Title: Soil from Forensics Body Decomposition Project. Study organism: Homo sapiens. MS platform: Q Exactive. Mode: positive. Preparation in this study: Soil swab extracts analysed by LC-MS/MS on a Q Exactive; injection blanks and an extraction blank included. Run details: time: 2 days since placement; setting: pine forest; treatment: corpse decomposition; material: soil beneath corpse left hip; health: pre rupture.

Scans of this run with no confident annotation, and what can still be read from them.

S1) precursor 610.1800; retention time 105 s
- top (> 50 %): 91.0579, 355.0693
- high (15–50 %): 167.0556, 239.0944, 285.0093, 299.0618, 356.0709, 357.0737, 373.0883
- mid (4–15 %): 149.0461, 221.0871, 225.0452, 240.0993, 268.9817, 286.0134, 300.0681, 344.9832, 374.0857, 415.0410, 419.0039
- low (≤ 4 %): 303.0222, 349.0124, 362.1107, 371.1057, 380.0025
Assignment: Likely siloxane background ion.

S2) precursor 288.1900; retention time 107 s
- top (> 50 %): 86.0970 [C5H12N+], 90.9771, 129.1023 [C6H13N2O+]
- high (15–50 %): 124.0884, 132.1036, 143.1196, 157.0975 [C7H13N2O2+], 166.0979, 175.1103 [C10H13N3+•], 189.1250, 220.9382, 256.9439, 267.0621
- mid (4–15 %): 84.9608, 118.0876, 140.0696, 151.0397 [C8H7O3+], 165.1155, 171.1148, 175.0961 [C8H15O4+], 237.9105, 238.9161, 243.0202, 248.9030, 261.0316, 265.9050, 266.9247, 266.9996
Assignment: C13H26N3O4+; most likely C13H25N3O4 as [M+H]+. No structure assigned. This scan alone may not settle the call.

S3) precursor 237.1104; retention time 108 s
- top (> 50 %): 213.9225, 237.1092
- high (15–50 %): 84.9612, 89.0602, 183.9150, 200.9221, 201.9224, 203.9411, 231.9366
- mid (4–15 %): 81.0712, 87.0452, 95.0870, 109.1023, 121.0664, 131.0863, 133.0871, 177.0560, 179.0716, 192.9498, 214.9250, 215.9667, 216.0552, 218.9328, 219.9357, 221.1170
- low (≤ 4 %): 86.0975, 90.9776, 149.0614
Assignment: Fragments with one fitting formula: 133.0871 C6H13O3+, 89.0602 C4H9O2+. Commonly read as 89.0602 (polyethylene glycol unit), though other structures fit.

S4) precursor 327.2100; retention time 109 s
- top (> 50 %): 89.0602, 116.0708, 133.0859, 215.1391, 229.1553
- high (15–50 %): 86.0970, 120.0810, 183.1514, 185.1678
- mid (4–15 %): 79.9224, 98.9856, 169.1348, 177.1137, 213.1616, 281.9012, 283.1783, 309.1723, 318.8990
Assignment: Fragments with one fitting formula: 169.1348 C9H17N2O+, 120.0810 C8H10N+, 116.0708 C5H10NO2+, 89.0602 C4H9O2+, 86.0970 C5H12N+. Commonly read as 120.0810 (phenylalanine immonium), 89.0602 (polyethylene glycol unit), 86.0970 (leucine or isoleucine immonium), though other structures fit.

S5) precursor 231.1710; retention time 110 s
- top (> 50 %): 86.0970 [C5H12N+]
- high (15–50 %): 84.9612
- mid (4–15 %): 87.1012, 118.0866 [C5H12NO2+], 158.9300, 176.9407, 192.9137, 204.9364, 208.9554, 210.9247
- low (≤ 4 %): 231.1729 [precursor]
Assignment: C11H23N2O3+; most likely C11H22N2O3 as [M+H]+. No structure assigned. Likely class: Carboxylic acids and derivatives. This scan alone may not settle the call.

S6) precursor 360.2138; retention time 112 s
- top (> 50 %): 86.0970 [C5H12N+], 261.1490 [C14H19N3O2+•]
- high (15–50 %): 132.1022 [C6H14NO2+], 229.1221 [C15H17O2+], 338.8595
- mid (4–15 %): 87.0453, 116.0718 [C5H10NO2+], 120.0816 [C8H10N+], 148.0981 [C6H14NO3+], 163.0770, 173.1302, 185.1664, 201.1253, 215.1426 [C15H19O+], 243.1358 [C11H19N2O4+], 244.1185 [C11H18NO5+], 338.9141, 356.8714
Assignment: C16H30N3O6+; most likely C16H29N3O6 as [M+H]+. No structure assigned. This scan alone may not settle the call.
Candidates for C16H29N3O6 [M+H]+, with the chance of each: 0.31 Ile-Glu-Val, CCC(C)C(N)C(=O)NC(CCC(=O)O)C(=O)NC(C(=O)O)C(C)C; 0.06 Leu-Glu-Val, CC(C)CC(N)C(=O)NC(CCC(=O)O)C(=O)NC(C(=O)O)C(C)C; 0.63 not listed

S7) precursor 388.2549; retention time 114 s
- top (> 50 %): 89.0602 [C4H9O2+ (*CCOCCO)], 133.0859 [C6H13O3+ (*CCOCCOCCO)]
- high (15–50 %): 86.0979, 177.1128 [C8H17O4+ (*CCOCCOCCOCCO)], 371.2274 [C16H35O9+]
- mid (4–15 %): 140.0701, 158.0832, 167.0569, 175.1098, 187.1462, 223.0293, 340.8276, 372.2371
- low (≤ 4 %): 130.8453
Assignment: [M+NH4]+ of C16H34O9, probably Octaethylene glycol, OCCOCCOCCOCCOCCOCCOCCOCCO. Likely class: Organooxygen compounds.
Candidates for C16H34O9 [M+NH4]+, with the chance of each: 0.88 Octaethylene glycol, OCCOCCOCCOCCOCCOCCOCCOCCO; 0.12 not listed

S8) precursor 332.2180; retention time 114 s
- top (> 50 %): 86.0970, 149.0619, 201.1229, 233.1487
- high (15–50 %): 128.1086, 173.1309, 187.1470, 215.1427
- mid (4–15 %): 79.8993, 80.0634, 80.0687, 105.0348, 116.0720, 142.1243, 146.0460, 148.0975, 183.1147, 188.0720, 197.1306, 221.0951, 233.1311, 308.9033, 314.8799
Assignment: Composition C15H30N3O5+; not identified further. This scan alone may not settle the call.

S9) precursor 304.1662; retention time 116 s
- top (> 50 %): 159.0918 [C10H11N2+], 188.0706 [C11H10NO2+], 205.0975 [C11H13N2O2+], 287.1384 [C16H19N2O3+]
- high (15–50 %): 111.1182, 130.0663 [C9H8N+], 132.0824, 144.0806 [C10H10N+], 170.0623, 304.1689 [precursor]
- mid (4–15 %): 90.9778, 103.0292, 116.0719, 127.0875 [C6H11N2O+], 145.0867, 146.0622, 160.0964, 168.0974, 189.0763, 253.8828, 254.8967, 259.1452 [C15H19N2O2+], 263.9062, 288.1448
Assignment: Likely Val-trp, CC(C)C(N)C(=O)NC(Cc1c[nH]c2ccccc12)C(=O)O or a close isomer (C16H21N3O3, [M+H]+). Likely class: Carboxylic acids and derivatives.
Candidates for C16H21N3O3 [M+H]+, with the chance of each: 0.24 Val-trp, CC(C)C(N)C(=O)NC(Cc1c[nH]c2ccccc12)C(=O)O; 0.09 tryptophylvaline, CC(C)C(NC(=O)C(N)Cc1c[nH]c2ccccc12)C(=O)O; 0.67 not listed

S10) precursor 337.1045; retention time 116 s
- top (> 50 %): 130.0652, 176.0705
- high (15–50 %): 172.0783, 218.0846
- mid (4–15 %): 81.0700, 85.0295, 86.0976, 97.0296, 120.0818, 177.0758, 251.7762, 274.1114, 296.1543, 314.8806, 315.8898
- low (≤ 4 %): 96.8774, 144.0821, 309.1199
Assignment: Candidate ion formulas, none certain: C12H21N2O7S+ (75% of fragment height). Fragments with one fitting formula: 130.0652 C9H8N+, 120.0818 C8H10N+, 97.0296 C5H5O2+, 86.0976 C5H12N+, 85.0295 C4H5O2+. Commonly read as 130.0652 (indole methylene), though other structures fit.

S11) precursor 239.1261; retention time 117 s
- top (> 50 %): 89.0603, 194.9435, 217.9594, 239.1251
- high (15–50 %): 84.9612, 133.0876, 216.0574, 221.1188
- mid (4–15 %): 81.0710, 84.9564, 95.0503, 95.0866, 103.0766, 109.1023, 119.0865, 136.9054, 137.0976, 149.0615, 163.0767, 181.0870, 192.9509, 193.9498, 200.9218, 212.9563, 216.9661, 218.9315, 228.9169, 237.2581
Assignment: Tentative composition C11H20NaO4+. This spectrum alone may not be enough to confirm it. Much of the strong signal is not assigned to this ion.

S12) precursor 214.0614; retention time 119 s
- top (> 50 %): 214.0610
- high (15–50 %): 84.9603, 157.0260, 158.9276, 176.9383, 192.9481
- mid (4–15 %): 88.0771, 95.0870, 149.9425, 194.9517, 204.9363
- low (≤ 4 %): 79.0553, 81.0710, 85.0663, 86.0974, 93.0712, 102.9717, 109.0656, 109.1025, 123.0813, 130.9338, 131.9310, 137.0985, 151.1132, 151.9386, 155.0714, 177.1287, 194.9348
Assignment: Fragments with one fitting formula: 109.0656 C7H9O+, 79.0553 C6H7+.

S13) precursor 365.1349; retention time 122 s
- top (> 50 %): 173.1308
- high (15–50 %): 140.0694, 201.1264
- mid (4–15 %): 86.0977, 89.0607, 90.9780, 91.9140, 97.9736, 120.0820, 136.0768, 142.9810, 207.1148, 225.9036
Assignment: Fragments with one fitting formula: 136.0768 C8H10NO+, 120.0820 C8H10N+, 89.0607 C4H9O2+.

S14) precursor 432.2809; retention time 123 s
- top (> 50 %): 89.0602 [C4H9O2+ (*CCOCCO)], 133.0861 [C6H13O3+ (*CCOCCOCCO)]
- high (15–50 %): 177.1145 [C11H15NO+•], 415.2532 [C18H39O10+]
- low (≤ 4 %): 86.0975, 87.0451, 269.2198
Assignment: [M+NH4]+ of C18H38O10, probably Nonaethylene glycol, OCCOCCOCCOCCOCCOCCOCCOCCOCCO. Likely class: Organooxygen compounds.
Candidates for C18H38O10 [M+NH4]+, with the chance of each: 0.87 Nonaethylene glycol, OCCOCCOCCOCCOCCOCCOCCOCCOCCO; 0.13 not listed

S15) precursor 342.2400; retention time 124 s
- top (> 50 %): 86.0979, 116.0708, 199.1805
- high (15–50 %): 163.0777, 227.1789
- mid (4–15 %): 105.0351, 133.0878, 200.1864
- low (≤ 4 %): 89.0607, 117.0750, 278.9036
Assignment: Tentative composition C17H32N3O4+. This scan alone may not settle the call.

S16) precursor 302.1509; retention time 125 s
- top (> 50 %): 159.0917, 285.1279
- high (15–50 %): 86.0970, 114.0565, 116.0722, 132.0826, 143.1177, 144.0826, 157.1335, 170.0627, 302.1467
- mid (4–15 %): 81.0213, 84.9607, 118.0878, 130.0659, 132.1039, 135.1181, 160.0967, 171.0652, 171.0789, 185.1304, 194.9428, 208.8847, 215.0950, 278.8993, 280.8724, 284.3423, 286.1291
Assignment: Composition C16H20N3O3+; not identified further. This scan alone may not settle the call.

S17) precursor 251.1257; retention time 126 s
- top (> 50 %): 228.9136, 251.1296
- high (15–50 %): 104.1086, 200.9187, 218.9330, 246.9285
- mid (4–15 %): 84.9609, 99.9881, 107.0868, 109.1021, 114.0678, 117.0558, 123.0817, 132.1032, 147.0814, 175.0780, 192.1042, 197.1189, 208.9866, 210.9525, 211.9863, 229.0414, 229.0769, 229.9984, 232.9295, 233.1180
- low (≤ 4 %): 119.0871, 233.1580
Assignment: Fragments with one fitting formula: 117.0558 C5H9O3+, 109.1021 C8H13+.

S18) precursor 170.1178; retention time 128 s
- top (> 50 %): 89.0714, 97.1016 [C7H13+], 107.0859 [C8H11+], 125.0962 [C8H13O+], 148.9770
- high (15–50 %): 79.0548 [C6H7+], 83.0861 [C6H11+], 109.1027, 124.1122 [C8H14N+], 125.9611, 130.9664, 135.0804 [C9H11O+], 142.1226 [C8H16NO+], 170.1174 [precursor]
- mid (4–15 %): 81.0705 [C6H9+], 86.0606 [C4H8NO+], 88.9531, 89.9413, 93.0703 [C7H9+], 100.1125 [C6H14N+], 107.9508, 108.0906, 111.0807 [C7H11O+], 126.0996, 130.0080, 148.0205, 152.1091, 153.0909 [C9H13O2+]
Assignment: Composition C9H16NO2+; not identified further.

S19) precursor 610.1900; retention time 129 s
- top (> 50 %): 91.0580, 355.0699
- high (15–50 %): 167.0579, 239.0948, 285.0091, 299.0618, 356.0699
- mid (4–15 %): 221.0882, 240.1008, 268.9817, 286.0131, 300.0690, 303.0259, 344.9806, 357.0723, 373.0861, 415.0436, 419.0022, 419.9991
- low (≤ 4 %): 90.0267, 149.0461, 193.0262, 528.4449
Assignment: Likely siloxane background ion.
